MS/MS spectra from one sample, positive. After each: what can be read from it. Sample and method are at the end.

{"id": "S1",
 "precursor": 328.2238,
 "peak_list": [[70.0640, 48], [72.0794, 33], [86.0962, 69, "C5H12N+"], [87.0994, 4], [104.0529, 7], [110.0714, 4, "C5H8N3+"], [116.0708, 100, "C5H10NO2+"], [117.0733, 6], [123.0793, 7], [169.1349, 5, "C9H17N2O+"], [183.1494, 7], [185.1657, 61, "C10H21N2O+"], [186.1684, 9], [197.1291, 8, "C10H17N2O2+"], [211.1452, 6, "C11H19N2O2+"], [213.1603, 58, "C11H21N2O2+"], [214.1643, 7], [215.1395, 9, "C10H19N2O3+"], [229.1558, 38], [230.1587, 4], [244.1297, 6, "C10H18N3O4+"], [328.2247, 29, "C16H30N3O4+ (precursor)"]]}
Result: [M+H]+ of C16H29N3O4; a weak lead is Leu-Val-Pro, CC(C)CC(N)C(=O)NC(C(=O)N1CCCC1C(=O)O)C(C)C or something close to it. Likely class: Carboxylic acids and derivatives. It comes off at 116 s.
Possible structures for C16H29N3O4 [M+H]+ (probability): Ile-Val-Pro, CCC(C)C(N)C(=O)NC(C(=O)N1CCCC1C(=O)O)C(C)C, p=10% | Val-Ile-Pro, CCC(C)C(NC(=O)C(N)C(C)C)C(=O)N1CCCC1C(=O)O, p=8% | Leu-Val-Pro, CC(C)CC(N)C(=O)NC(C(=O)N1CCCC1C(=O)O)C(C)C, p=6% | Val-Leu-Pro, CC(C)CC(NC(=O)C(N)C(C)C)C(=O)N1CCCC1C(=O)O, p=4% | not listed, p=72%

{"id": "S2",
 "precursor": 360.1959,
 "peak_list": [[70.0639, 68], [86.0963, 13, "C5H12N+"], [104.0526, 31, "C4H10NS+"], [116.0710, 5, "C5H10NO2+"], [120.0810, 6, "C8H10N+"], [201.1055, 12, "C9H17N2OS+"], [217.1344, 7, "C13H17N2O+"], [229.1024, 15, "C10H17N2O2S+"], [229.1557, 100], [230.1592, 15], [245.1296, 11, "C14H17N2O2+"], [360.1954, 75, "C16H30N3O4S+ (precursor)"]]}
Result: Likely formula C16H29N3O4S ([M+H]+, ion C16H30N3O4S+). It comes off at 116 s.
Possible structures for C16H29N3O4S [M+H]+ (probability): Met-Pro-Ile, CCC(C)C(NC(=O)C1CCCN1C(=O)C(N)CCSC)C(=O)O, p=19% | Met-Pro-Leu, CSCCC(N)C(=O)N1CCCC1C(=O)NC(CC(C)C)C(=O)O, p=8% | Met-Ile-Pro, CCC(C)C(NC(=O)C(N)CCSC)C(=O)N1CCCC1C(=O)O, p=7% | Met-Leu-Pro, CSCCC(N)C(=O)NC(CC(C)C)C(=O)N1CCCC1C(=O)O, p=3% | not listed, p=63%

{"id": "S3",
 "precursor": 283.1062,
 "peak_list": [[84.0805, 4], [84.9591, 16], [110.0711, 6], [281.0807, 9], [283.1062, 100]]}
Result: Tentative composition C14H16N2NaO3+. This scan alone may not settle the call. It comes off at 117 s.

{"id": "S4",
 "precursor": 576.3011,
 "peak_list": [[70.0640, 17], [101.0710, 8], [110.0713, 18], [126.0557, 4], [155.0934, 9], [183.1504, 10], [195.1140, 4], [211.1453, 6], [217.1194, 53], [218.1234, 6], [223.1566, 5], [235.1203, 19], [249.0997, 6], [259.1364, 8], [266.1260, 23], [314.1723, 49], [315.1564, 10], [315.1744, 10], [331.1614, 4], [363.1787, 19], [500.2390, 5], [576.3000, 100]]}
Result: Small ions: 110.0713 C5H8N3+, 101.0710 C4H9N2O+. Commonly read as 110.0713 (histidine immonium), though other structures fit. No confident formula. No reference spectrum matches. It comes off at 120 s.

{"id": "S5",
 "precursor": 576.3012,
 "peak_list": [[70.0640, 14], [101.0705, 6], [110.0715, 13, "C5H8N3+"], [126.0554, 4, "C6H8NO2+"], [155.0941, 9, "C6H11N4O+"], [183.1503, 5], [195.1143, 3, "C10H15N2O2+"], [211.1456, 5, "C11H19N2O2+"], [217.1195, 40], [218.1222, 5], [235.1205, 17], [249.1000, 4], [259.1355, 5], [266.1257, 18], [314.1721, 41], [315.1549, 7], [315.1738, 7], [363.1783, 14, "C15H27N2O8+"], [391.1732, 3, "C16H27N2O9+"], [428.2159, 4, "C18H30N5O7+"], [500.2375, 4, "C21H34N5O9+"], [576.3004, 100, "C23H42N7O10+ (precursor)"]]}
Result: Tentative composition C23H42N7O10+. The call may need more than this one scan. It comes off at 121 s.

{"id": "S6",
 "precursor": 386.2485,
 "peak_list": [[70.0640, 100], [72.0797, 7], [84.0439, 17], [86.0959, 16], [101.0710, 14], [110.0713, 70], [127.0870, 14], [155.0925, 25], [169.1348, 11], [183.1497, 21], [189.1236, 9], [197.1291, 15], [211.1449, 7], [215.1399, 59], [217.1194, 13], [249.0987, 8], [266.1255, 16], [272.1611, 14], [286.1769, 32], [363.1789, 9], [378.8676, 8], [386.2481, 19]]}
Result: Tentative composition C18H33N4O5+. What was isolated is the M+1 isotope of that ion. It comes off at 125 s.

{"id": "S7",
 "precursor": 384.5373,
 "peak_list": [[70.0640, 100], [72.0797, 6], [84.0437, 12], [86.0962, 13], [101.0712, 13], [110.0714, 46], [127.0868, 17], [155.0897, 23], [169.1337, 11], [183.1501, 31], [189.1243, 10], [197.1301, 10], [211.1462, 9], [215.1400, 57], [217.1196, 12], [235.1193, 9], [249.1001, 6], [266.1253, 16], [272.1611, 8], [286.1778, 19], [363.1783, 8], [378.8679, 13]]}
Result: Small ions: 101.0712 C4H9N2O+, 86.0962 C5H12N+. No confident formula. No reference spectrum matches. It comes off at 125 s.

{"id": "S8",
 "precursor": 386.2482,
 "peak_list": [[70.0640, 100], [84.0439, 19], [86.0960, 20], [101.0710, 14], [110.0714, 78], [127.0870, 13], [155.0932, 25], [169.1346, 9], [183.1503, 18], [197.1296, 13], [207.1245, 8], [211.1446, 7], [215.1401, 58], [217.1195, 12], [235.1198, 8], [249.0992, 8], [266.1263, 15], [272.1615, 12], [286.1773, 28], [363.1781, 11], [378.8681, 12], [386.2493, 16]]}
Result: Small ions: 110.0714 C5H8N3+, 101.0710 C4H9N2O+, 86.0960 C5H12N+. Commonly read as 110.0714 (histidine immonium), 86.0960 (leucine or isoleucine immonium), though other structures fit. No confident formula. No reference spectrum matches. It comes off at 126 s.

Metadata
Organism: Burkholderia
Instrument: impact
Preparation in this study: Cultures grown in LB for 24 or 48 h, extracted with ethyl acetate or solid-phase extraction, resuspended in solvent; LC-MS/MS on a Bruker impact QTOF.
Time: 48 h
Medium: LB
Strain: Burkholderia cenocepacia J2315
Extract: solid-phase extraction
Project: Burkholderia trimethoprim LB
MassIVE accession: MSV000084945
